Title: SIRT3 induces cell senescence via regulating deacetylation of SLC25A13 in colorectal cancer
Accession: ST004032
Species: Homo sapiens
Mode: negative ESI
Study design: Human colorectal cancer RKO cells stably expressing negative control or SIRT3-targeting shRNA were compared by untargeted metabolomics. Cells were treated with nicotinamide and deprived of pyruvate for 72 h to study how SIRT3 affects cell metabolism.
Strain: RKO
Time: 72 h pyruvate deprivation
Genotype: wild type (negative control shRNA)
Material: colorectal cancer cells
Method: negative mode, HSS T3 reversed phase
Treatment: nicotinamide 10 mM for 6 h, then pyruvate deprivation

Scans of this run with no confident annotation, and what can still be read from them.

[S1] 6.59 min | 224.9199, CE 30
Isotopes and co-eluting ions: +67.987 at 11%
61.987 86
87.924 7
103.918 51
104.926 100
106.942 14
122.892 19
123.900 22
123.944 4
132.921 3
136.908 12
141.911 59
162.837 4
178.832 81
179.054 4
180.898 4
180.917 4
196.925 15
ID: Reads as inorganic or metal-containing ion.

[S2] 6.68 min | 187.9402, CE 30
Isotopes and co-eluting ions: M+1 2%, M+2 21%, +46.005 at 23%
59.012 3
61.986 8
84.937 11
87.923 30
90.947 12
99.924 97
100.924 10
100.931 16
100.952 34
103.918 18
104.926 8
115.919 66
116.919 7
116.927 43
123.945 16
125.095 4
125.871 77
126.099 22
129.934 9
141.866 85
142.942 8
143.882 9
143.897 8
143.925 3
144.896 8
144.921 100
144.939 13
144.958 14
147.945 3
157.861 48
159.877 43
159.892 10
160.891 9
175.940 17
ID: Reads as inorganic or metal-containing ion.

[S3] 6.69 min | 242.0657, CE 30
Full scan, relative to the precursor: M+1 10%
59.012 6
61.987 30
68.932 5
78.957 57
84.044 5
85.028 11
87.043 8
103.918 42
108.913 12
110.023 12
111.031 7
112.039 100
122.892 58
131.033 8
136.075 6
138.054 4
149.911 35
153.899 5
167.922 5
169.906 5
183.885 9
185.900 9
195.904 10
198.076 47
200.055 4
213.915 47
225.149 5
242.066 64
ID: Mass differences fit CO2 to 198.076, C5H8O4 to 110.023.

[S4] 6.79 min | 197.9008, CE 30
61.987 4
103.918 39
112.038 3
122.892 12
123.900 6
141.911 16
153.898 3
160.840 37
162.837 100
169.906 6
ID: Reads as inorganic or metal-containing ion. The spectrum may be mixed.

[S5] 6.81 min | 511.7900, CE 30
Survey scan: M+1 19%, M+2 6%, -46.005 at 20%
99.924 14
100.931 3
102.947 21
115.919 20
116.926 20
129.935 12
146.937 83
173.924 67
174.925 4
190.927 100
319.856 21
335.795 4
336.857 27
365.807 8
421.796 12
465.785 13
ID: Reads as inorganic or metal-containing ion.

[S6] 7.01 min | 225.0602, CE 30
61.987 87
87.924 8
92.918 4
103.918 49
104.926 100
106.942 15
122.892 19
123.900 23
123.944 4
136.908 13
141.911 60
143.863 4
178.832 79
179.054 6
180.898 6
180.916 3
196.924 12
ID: Reads as inorganic or metal-containing ion. The spectrum may be mixed.

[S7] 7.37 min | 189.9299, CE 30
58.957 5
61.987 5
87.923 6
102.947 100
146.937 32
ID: Reads as inorganic or metal-containing ion. The spectrum may be mixed.

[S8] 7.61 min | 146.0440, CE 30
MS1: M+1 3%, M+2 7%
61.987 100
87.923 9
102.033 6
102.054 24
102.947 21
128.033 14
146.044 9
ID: Ion formula probably C5H8NO4-. Much of the strong signal is not assigned to this ion.

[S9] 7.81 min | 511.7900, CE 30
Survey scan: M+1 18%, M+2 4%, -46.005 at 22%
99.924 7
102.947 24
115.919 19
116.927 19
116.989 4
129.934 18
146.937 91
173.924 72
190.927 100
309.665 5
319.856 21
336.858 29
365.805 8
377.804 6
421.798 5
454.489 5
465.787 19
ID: Reads as inorganic or metal-containing ion.

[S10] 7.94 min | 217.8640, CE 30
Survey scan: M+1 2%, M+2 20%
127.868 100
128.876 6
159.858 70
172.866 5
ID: Reads as inorganic or metal-containing ion.

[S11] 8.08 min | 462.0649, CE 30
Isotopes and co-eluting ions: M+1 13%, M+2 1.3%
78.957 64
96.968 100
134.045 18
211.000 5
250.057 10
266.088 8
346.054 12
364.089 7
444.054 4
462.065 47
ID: Ion formula C14H17N5O11P-; adduct and structure open. Much of the strong signal is not assigned to this ion.

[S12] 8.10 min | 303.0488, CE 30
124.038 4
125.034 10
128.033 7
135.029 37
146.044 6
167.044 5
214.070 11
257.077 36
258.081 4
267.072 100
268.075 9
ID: [M+Cl]- of C10H12N4O5; best candidate, uncertain: Inosine, O=c1nc[nH]c2c1ncn2C1OC(CO)C(O)C1O. Class: Purine nucleosides. The spectrum may be mixed.
Chance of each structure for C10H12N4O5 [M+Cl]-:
Inosine, O=c1nc[nH]c2c1ncn2C1OC(CO)C(O)C1O: 0.60
Allopurinol riboside, OCC1OC(n2ncc3c(O)ncnc32)C(O)C1O: 0.06
O=c1ncn(C2OC(CO)C(O)C2O)c2nc[nH]c12: 0.04
other: 0.30
Peak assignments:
267.072 = C10H11N4O5- (HCl lost)
214.070 = C9H12NO5- (CClN3 lost)
135.029 = C4H7O5-

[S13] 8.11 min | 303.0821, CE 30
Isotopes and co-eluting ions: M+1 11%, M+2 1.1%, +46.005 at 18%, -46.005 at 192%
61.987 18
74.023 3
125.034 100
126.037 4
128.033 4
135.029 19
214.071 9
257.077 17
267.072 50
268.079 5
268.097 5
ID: Ion formula C11H15N2O8-; adduct and structure open.

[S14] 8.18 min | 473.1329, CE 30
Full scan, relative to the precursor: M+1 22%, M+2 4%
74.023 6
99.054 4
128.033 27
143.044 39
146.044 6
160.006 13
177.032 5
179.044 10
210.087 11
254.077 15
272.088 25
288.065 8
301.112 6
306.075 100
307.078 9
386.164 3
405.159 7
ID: Ion formula probably C18H25N4O9S-. Class: Carboxylic acids and derivatives.
Peak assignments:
306.075 = C10H16N3O6S-
301.112 = C15H17N4OS-
272.088 = C10H14N3O6-
254.077 = C10H12N3O5-
210.087 = C9H12N3O3-
179.044 = C8H7N2O3-
177.032 = C5H9N2O3S-
160.006 = C5H6NO3S-
143.044 = C5H7N2O3-

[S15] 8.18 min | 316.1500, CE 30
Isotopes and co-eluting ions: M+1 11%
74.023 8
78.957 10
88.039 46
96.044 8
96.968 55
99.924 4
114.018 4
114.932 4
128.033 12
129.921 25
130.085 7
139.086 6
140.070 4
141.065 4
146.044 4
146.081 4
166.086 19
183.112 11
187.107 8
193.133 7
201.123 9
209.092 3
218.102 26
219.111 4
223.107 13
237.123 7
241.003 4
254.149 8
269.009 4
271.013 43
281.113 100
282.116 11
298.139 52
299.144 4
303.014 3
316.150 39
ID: Ion C13H22N3O6-, likely [M-H]- of C13H23N3O6; structure open. A better scan would help confirm this.
Chance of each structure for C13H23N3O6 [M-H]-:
Asp-Leu-Ala, CC(C)CC(NC(=O)C(N)CC(=O)O)C(=O)NC(C)C(=O)O: 0.30
Asp-Ile-Ala, CCC(C)C(NC(=O)C(N)CC(=O)O)C(=O)NC(C)C(=O)O: 0.11
other: 0.59
Peak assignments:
316.150 = C13H22N3O6- (precursor)
298.139 = C13H20N3O5- (H2O lost)
281.113 = C13H17N2O5- (H2O + NH3 lost)
254.149 = C12H20N3O3- (CH2O3 lost)
237.123 = C12H17N2O3- (CH5NO3 lost)
223.107 = C11H15N2O3- (C2H7NO3 lost)
218.102 = C9H16NO5- (C4H6N2O lost)
201.123 = C9H17N2O3-
193.133 = C11H17N2O-
187.107 = C8H15N2O3-
183.112 = C9H15N2O2-
166.086 = C9H12NO2-
139.086 = C7H11N2O-
